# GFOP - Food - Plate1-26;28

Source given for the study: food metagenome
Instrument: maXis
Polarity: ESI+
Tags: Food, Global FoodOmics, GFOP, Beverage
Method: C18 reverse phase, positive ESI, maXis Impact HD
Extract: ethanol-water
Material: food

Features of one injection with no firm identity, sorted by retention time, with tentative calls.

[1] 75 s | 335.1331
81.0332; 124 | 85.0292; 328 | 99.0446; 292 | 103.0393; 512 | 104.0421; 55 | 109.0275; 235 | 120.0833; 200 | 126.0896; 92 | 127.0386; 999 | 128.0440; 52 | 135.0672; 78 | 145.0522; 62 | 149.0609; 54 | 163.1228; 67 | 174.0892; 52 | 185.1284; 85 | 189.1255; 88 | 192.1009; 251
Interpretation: Likely formula C14H22O9 ([M+H]+, ion C14H23O9+).
Assigned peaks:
81.0332 C5H5O+
85.0292 C4H5O2+
99.0446 C5H7O2+
103.0393 C4H7O3+
109.0275 C6H5O2+
127.0386 C6H7O3+
189.1255 C13H17O+

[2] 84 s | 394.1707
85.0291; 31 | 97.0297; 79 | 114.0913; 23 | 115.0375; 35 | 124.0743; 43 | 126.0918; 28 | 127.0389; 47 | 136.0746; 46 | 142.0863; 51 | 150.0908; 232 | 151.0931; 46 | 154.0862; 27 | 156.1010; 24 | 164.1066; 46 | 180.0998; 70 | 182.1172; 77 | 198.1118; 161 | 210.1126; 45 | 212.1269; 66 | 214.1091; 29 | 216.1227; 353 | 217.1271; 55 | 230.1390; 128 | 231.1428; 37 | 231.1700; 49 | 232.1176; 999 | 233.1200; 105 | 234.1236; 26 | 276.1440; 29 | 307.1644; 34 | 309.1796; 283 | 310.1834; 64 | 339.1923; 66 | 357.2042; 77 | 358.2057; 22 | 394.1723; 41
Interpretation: [M+H]+ of C16H27NO10; a weak lead is CC(C)C(C#N)OC1OC(COC2OCC(O)(CO)C2O)C(O)C(O)C1O or something close to it.
Assigned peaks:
124.0743 C7H10NO+
127.0389 C6H7O3+
136.0746 C8H10NO+
142.0863 C7H12NO2+
150.0908 C9H12NO+
164.1066 C10H14NO+
182.1172 C10H16NO2+
198.1118 C10H16NO3+
210.1126 C11H16NO3+
212.1269 C11H18NO3+
216.1227 C10H18NO4+
230.1390 C11H20NO4+
232.1176 C10H18NO5+
394.1723 C16H28NO10+ (precursor)

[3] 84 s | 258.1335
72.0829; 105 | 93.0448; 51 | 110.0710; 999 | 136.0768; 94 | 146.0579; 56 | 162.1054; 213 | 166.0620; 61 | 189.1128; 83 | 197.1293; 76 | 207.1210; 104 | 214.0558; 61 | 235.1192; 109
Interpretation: Ranked ion formulas (unconfirmed): C12H20NO5+ (score 0.41, explains 49%).

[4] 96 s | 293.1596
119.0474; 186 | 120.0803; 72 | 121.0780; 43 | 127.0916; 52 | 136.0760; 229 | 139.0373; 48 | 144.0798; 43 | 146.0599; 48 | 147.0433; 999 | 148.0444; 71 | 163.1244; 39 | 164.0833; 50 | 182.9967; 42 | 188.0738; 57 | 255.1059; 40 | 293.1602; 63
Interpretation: Likely formula C14H20N4O3 ([M+H]+, ion C14H21N4O3+). A better scan would help confirm this.
Assigned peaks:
120.0803 C8H10N+
136.0760 C8H10NO+
144.0798 C10H10N+
146.0599 C9H8NO+
147.0433 C9H7O2+
293.1602 C14H21N4O3+ (precursor)
Ranked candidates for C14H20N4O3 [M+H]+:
N=C(N)NCC(O)CCNC(=O)C=Cc1ccc(O)cc1, p=0.22
NC(N)=NCCC(O)CNC(=O)C=Cc1ccc(O)cc1, p=0.03
other, p=0.75

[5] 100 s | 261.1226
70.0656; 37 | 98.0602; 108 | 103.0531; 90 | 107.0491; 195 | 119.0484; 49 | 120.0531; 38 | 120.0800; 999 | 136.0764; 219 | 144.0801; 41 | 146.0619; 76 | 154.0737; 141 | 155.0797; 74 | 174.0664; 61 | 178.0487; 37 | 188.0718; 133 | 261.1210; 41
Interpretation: [M+H]+ of C14H16N2O3; a weak lead is cyclo(tyrosyl-prolyl), O=C1NC(Cc2ccc(O)cc2)C(=O)N2CCCC12 or something close to it.
Assigned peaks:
98.0602 C5H8NO+
103.0531 C8H7+
107.0491 C7H7O+
119.0484 C8H7O+
120.0800 C8H10N+
136.0764 C8H10NO+
144.0801 C10H10N+
155.0797 C7H11N2O2+
261.1210 C14H17N2O3+ (precursor)
Ranked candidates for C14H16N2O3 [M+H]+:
cyclo(tyrosyl-prolyl), O=C1NC(Cc2ccc(O)cc2)C(=O)N2CCCC12, p=0.19
other, p=0.81

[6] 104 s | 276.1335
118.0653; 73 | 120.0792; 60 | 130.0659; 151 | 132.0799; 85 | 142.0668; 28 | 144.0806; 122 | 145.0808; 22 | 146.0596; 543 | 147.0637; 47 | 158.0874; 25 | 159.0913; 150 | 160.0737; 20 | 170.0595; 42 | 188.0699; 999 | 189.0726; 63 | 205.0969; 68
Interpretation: [M+H]+ of C14H17N3O3; probably Alanyl-tryptophan, CC(N)C(=O)NC(Cc1c[nH]c2ccccc12)C(=O)O or a near isomer.
Assigned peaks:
118.0653 C8H8N+
120.0792 C8H10N+
130.0659 C9H8N+
132.0799 C9H10N+
144.0806 C10H10N+
146.0596 C9H8NO+
159.0913 C10H11N2+
170.0595 C11H8NO+
188.0699 C11H10NO2+ (loss of C3H8N2O)
205.0969 C11H13N2O2+ (loss of C3H5NO)
Ranked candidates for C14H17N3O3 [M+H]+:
Alanyl-tryptophan, CC(N)C(=O)NC(Cc1c[nH]c2ccccc12)C(=O)O, p=0.71
other, p=0.29

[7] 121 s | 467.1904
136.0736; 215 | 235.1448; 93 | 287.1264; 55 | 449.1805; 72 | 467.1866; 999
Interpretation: Likely formula C21H32O10 ([M+Na]+, ion C21H32NaO10+). A better scan would help confirm this.
Assigned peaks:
287.1264 C15H20NaO4+
449.1805 C21H30NaO9+ (loss of H2O)
467.1866 C21H32NaO10+ (precursor)

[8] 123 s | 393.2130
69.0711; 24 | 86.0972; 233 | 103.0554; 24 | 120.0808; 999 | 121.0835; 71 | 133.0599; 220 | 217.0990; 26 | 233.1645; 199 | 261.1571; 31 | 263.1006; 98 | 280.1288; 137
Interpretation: [M+H]+ of C19H28N4O5; a weak lead is Leu-Phe-Asn, CC(C)CC(N)C(=O)NC(Cc1ccccc1)C(=O)NC(CC(N)=O)C(=O)O or something close to it.
Assigned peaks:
86.0972 C5H12N+
120.0808 C8H10N+
133.0599 C4H9N2O3+
233.1645 C14H21N2O+
263.1006 C13H15N2O4+
280.1288 C13H18N3O4+
Ranked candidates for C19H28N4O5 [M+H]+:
Leu-Phe-Asn, CC(C)CC(N)C(=O)NC(Cc1ccccc1)C(=O)NC(CC(N)=O)C(=O)O, p=0.08
Ile-Phe-Asn, CCC(C)C(N)C(=O)NC(Cc1ccccc1)C(=O)NC(CC(N)=O)C(=O)O, p=0.04
other, p=0.88

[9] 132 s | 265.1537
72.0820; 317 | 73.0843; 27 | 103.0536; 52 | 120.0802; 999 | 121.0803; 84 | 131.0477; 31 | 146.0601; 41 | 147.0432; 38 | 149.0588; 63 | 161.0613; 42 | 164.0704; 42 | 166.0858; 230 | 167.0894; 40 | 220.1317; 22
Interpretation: Likely formula C14H20N2O3 ([M+H]+, ion C14H21N2O3+).
Assigned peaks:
103.0536 C8H7+
120.0802 C8H10N+
146.0601 C9H8NO+
149.0588 C9H9O2+
164.0704 C9H10NO2+
166.0858 C9H12NO2+ (loss of C5H9NO)
Ranked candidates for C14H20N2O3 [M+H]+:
Valylphenylalanine, CC(C)C(N)C(=O)NC(Cc1ccccc1)C(=O)O, p=0.10
other, p=0.90

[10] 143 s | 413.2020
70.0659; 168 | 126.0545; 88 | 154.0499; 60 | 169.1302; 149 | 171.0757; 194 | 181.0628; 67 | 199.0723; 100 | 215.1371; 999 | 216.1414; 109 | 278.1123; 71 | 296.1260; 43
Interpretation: Likely formula C18H28N4O7 ([M+H]+, ion C18H29N4O7+).
Assigned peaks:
70.0659 C4H8N+
126.0545 C6H8NO2+
154.0499 C7H8NO3+
171.0757 C7H11N2O3+
199.0723 C8H11N2O4+
215.1371 C10H19N2O3+
278.1123 C13H16N3O4+

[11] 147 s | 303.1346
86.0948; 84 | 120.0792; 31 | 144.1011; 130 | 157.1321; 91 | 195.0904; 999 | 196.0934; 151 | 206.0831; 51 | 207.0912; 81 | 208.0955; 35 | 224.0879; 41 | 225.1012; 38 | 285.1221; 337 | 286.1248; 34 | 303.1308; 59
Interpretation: Tentatively Aspergillspin B, OCC(O)C(O)CC(O)c1nccc2c1[nH]c1ccccc12 (C16H18N2O4, [M+H]+). Likely class: Harmala alkaloids.
Assigned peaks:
86.0948 C5H12N+
144.1011 C7H14NO2+
195.0904 C13H11N2+
207.0912 C14H11N2+ (loss of C2H8O4)
285.1221 C16H17N2O3+ (loss of H2O)
303.1308 C16H19N2O4+ (precursor)
Ranked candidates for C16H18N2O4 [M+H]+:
Aspergillspin B, OCC(O)C(O)CC(O)c1nccc2c1[nH]c1ccccc12, p=0.61
other, p=0.39

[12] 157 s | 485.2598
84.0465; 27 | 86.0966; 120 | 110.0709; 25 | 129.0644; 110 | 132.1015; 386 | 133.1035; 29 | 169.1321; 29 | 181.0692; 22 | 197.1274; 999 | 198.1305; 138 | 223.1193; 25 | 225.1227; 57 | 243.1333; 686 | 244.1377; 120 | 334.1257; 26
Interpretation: Tentative composition C22H37N4O8+.
Assigned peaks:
86.0966 C5H12N+
129.0644 C5H9N2O2+
132.1015 C6H14NO2+
197.1274 C10H17N2O2+
225.1227 C11H17N2O3+
243.1333 C11H19N2O4+

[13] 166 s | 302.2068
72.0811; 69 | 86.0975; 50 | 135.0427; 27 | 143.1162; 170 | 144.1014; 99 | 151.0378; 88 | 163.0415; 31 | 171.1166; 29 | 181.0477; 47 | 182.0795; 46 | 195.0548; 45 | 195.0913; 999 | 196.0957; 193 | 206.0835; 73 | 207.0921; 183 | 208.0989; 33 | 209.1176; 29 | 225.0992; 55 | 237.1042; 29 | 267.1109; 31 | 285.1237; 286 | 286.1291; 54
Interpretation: Likely formula C14H27N3O4 ([M+H]+, ion C14H28N3O4+). Much of the strong signal is not assigned to this ion.

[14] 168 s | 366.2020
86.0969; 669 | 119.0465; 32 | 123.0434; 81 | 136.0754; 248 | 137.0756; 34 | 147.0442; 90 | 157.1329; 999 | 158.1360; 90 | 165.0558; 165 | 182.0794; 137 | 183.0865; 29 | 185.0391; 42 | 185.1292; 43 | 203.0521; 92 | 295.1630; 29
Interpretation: Likely formula C18H27N3O5 ([M+H]+, ion C18H28N3O5+).
Assigned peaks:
86.0969 C5H12N+
123.0434 C7H7O2+
136.0754 C8H10NO+
147.0442 C9H7O2+
157.1329 C8H17N2O+
182.0794 C9H12NO3+
185.1292 C9H17N2O2+
Ranked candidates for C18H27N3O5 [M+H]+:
Ile-Ala-Tyr, CCC(C)C(N)C(=O)NC(C)C(=O)NC(Cc1ccc(O)cc1)C(=O)O, p=0.07
Leu-Ala-Tyr, CC(C)CC(N)C(=O)NC(C)C(=O)NC(Cc1ccc(O)cc1)C(=O)O, p=0.06
other, p=0.87

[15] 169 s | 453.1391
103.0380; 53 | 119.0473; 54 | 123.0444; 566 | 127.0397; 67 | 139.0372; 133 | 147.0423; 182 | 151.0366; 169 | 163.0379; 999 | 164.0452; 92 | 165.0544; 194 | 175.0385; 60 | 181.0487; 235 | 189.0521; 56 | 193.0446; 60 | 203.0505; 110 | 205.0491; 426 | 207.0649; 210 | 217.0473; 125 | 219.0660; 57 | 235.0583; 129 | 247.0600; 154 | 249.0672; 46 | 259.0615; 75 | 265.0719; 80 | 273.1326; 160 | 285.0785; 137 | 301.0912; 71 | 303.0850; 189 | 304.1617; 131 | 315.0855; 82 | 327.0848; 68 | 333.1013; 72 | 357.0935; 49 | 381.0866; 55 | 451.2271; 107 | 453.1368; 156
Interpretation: [M+H]+ of C21H24O11; a weak lead is Catechin 6-C-glucoside, OCC1OC(c2c(O)cc3c(c2O)CC(O)C(c2ccc(O)c(O)c2)O3)C(O)C(O)C1O or something close to it.
Assigned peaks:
103.0380 C4H7O3+
123.0444 C7H7O2+
127.0397 C6H7O3+
139.0372 C7H7O3+
147.0423 C9H7O2+
163.0379 C9H7O3+
165.0544 C9H9O3+
175.0385 C10H7O3+
181.0487 C9H9O4+
205.0491 C11H9O4+
207.0649 C11H11O4+
217.0473 C12H9O4+
219.0660 C12H11O4+
235.0583 C12H11O5+
247.0600 C13H11O5+
259.0615 C14H11O5+
265.0719 C13H13O6+
273.1326 C13H21O6+
285.0785 C9H17O10+
301.0912 C13H17O8+
303.0850 C16H15O6+
315.0855 C17H15O6+
327.0848 C18H15O6+
357.0935 C19H17O7+ (loss of C2H8O4)
453.1368 C21H25O11+ (precursor)
Ranked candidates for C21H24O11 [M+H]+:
Catechin 6-C-glucoside, OCC1OC(c2c(O)cc3c(c2O)CC(O)C(c2ccc(O)c(O)c2)O3)C(O)C(O)C1O, p=0.19
epicatechin 8-C-beta-D-glucopyranoside, OCC1OC(c2c(O)cc(O)c3c2OC(c2ccc(O)c(O)c2)C(O)C3)C(O)C(O)C1O, p=0.05
other, p=0.76
